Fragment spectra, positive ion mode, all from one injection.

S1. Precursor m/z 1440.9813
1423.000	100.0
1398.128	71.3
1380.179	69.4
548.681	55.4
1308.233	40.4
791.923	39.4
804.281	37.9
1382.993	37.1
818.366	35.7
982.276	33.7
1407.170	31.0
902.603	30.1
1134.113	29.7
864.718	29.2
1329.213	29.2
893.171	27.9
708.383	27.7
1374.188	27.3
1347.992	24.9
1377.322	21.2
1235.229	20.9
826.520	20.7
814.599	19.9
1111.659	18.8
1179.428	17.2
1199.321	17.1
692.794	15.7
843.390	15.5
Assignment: Tentative composition C79H144NO17P2+. Some main peaks are unassigned, so the spectrum may be mixed. Retention 64.6 min.

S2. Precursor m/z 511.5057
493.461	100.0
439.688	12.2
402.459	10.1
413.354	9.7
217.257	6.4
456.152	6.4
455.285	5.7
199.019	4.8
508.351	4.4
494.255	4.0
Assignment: Tentative composition C33H67O3+. This scan alone may not settle the call. Retention 64.8 min.

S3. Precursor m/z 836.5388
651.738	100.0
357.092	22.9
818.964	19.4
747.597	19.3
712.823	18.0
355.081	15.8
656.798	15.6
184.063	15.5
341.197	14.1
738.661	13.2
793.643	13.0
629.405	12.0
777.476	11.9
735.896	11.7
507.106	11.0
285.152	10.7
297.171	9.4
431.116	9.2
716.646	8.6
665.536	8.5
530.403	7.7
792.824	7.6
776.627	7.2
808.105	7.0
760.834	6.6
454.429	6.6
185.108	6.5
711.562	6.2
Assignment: The ion is C46H79NO10P+. This scan alone may not settle the call. Retention 65.2 min.

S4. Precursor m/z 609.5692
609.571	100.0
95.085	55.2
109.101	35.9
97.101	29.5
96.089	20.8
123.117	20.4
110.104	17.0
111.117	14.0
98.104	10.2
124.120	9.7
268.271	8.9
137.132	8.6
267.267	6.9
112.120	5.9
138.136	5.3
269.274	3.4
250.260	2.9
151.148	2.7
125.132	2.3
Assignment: Tentative composition C39H75O4+. The selected precursor is its M+2 isotope peak. (p = 0.66). Retention 65.2 min.

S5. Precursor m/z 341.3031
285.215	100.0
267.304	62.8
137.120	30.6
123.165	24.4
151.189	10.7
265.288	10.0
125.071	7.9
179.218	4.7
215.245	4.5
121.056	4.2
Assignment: Mass differences fit C2H2O3 to 267.304. The ion is C21H41O3+. This scan alone may not settle the call. Retention 65.3 min.

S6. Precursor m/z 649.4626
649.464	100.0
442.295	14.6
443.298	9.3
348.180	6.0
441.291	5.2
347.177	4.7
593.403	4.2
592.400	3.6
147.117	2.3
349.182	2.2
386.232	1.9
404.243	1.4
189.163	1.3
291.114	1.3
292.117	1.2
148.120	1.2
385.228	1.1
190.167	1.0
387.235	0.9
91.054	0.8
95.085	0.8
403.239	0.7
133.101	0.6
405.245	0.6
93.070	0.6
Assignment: Mass differences fit C4H8 to 593.403. Fragments with one fitting formula: 147.117 C11H15+, 95.085 C7H11+, 91.054 C7H7+. No confident formula. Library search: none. Retention 65.4 min.

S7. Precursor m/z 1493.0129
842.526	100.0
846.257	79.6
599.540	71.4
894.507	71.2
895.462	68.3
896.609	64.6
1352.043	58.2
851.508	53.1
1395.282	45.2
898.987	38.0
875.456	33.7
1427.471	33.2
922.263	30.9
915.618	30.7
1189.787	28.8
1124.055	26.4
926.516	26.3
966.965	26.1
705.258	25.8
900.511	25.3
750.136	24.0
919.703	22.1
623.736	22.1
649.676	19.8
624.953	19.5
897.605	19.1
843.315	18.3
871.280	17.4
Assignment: Tentative composition C83H148NO17P2+. Some main peaks are unassigned, so the spectrum may be mixed. Retention 65.7 min.

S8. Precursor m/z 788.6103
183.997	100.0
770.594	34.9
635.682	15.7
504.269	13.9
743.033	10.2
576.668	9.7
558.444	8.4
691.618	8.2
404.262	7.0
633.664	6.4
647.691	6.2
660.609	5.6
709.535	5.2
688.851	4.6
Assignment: Tentative composition C44H87NO8P+. This scan alone may not settle the call. Some main peaks are unassigned, so the spectrum may be mixed. Retention 65.7 min.

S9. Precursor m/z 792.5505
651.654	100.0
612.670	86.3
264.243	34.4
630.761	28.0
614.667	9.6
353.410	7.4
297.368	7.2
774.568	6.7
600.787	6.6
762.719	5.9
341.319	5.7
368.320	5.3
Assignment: Tentative composition C45H79NO8P+. Some main peaks are unassigned, so the spectrum may be mixed. Retention 65.8 min.

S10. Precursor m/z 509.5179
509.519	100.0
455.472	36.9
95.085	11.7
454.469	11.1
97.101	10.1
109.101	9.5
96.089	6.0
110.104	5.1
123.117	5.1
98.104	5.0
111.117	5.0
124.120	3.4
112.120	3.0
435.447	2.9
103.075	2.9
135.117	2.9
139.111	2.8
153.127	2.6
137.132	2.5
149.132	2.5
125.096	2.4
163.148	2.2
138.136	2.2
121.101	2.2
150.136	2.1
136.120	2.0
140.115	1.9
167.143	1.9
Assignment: Fragments with one fitting formula: 123.117 C9H15+, 111.117 C8H15+, 109.101 C8H13+, 97.101 C7H13+, 95.085 C7H11+. No confident formula. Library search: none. Retention 65.9 min.

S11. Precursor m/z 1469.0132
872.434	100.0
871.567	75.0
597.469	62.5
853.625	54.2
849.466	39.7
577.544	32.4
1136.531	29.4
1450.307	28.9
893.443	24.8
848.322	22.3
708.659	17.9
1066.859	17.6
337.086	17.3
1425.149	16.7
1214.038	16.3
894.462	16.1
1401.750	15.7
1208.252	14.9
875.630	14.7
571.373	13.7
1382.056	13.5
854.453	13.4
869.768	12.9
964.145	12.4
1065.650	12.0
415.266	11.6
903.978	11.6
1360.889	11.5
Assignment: Tentative composition C81H148NO17P2+. Some main peaks are unassigned, so the spectrum may be mixed. Retention 66.0 min.

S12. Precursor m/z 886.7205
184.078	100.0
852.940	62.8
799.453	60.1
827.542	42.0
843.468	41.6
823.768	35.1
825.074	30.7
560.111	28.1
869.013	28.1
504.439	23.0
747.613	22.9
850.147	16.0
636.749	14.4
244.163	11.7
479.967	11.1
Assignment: Tentative composition C51H101NO8P+. Retention 66.2 min.

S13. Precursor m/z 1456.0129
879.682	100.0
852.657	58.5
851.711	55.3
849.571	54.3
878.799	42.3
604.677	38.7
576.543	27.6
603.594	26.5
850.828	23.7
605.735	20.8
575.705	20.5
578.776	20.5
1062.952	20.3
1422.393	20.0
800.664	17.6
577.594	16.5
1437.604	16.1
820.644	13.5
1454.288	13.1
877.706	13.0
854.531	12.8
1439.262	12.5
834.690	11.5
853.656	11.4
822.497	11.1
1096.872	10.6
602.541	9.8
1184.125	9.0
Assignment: Tentative composition C81H149O17P2+. This ion alone may not settle the call. Some main peaks are unassigned, so the spectrum may be mixed. Retention 66.5 min.

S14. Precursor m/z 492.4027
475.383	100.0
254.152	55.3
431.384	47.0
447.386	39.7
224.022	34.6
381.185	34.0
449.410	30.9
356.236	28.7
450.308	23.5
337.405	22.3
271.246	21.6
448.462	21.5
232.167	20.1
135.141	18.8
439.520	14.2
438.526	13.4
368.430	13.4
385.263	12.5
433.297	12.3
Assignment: Tentative composition C30H54NO4+. Retention 66.6 min.

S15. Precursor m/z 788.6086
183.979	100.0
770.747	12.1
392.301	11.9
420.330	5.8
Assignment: Tentative composition C44H87NO8P+. (p = 0.51). Retention 66.7 min.

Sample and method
Organism or sample type: Mus musculus
Mass spectrometer: LTQ Orbitrap Velos
Treatment: West Nile virus E218A mutant
Time: 4 days
Material: brain cortex
Extract: MPLEx chloroform/methanol, lipid phase
Method: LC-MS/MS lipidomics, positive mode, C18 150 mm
Strain: C57BL/6J
Title: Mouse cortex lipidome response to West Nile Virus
